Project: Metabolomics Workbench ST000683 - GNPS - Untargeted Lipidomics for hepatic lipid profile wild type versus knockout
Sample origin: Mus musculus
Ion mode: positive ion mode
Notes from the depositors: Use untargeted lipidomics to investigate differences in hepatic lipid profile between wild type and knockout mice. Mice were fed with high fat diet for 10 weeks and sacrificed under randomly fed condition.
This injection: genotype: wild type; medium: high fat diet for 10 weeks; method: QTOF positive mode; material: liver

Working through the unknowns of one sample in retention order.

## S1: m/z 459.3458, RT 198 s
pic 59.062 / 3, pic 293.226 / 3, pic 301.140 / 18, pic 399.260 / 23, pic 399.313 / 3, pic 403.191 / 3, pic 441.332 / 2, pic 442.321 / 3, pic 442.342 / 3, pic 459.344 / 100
Mass differences fit NH3 to 442.321. No formula scored well. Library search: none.

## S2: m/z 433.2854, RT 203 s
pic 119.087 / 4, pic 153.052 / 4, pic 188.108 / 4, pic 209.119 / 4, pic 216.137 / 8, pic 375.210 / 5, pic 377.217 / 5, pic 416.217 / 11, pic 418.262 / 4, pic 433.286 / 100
Ion formula probably C28H37N2O2+.

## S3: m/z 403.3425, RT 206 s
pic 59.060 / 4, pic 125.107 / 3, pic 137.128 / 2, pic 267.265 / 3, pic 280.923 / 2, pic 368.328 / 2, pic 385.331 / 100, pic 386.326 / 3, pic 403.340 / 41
Mass differences fit H2O to 385.331. Formula candidates: C23H47O5+ (score 0.61, explains 38%); C24H43N4O+ (score 0.37, explains 59%). If right, neutral C23H46O5, [M+H]+. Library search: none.

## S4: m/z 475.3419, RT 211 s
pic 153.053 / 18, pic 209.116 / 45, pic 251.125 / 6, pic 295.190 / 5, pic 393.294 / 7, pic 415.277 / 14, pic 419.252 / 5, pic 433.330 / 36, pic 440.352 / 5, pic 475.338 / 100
Mass differences fit C2H2O to 433.330. No formula scored well. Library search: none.

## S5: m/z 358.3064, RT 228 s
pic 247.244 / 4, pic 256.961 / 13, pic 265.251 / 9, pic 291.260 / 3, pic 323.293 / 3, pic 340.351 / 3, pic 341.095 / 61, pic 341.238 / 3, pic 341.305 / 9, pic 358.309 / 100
Ion formula probably C22H41NNaO+. Another ion of the same compound would help confirm this.

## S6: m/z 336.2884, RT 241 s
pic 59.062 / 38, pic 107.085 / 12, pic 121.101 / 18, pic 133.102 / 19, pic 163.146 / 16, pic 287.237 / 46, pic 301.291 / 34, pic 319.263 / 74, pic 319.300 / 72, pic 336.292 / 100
Fragments with one fitting formula: 133.102 C10H13+, 121.101 C9H13+, 107.085 C8H11+. No formula scored well. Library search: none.

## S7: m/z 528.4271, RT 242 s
pic 88.113 / 7, pic 229.136 / 6, pic 229.149 / 4, pic 255.157 / 14, pic 313.273 / 26 C19H37O3+, pic 339.290 / 21 C21H39O3+, pic 493.389 / 100 C30H53O5+ (H2O + NH3 lost), pic 511.390 / 9, pic 511.415 / 5, pic 528.427 / 80 C30H58NO6+ precursor
Ion formula probably C30H58NO6+.

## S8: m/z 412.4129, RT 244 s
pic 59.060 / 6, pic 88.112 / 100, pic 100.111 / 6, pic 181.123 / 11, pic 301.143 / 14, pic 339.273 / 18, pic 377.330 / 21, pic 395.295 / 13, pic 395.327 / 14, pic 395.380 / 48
Fragments with one fitting formula: 100.111 C6H14N+, 88.112 C5H14N+, 59.060 C2H7N2+. No formula scored well. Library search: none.
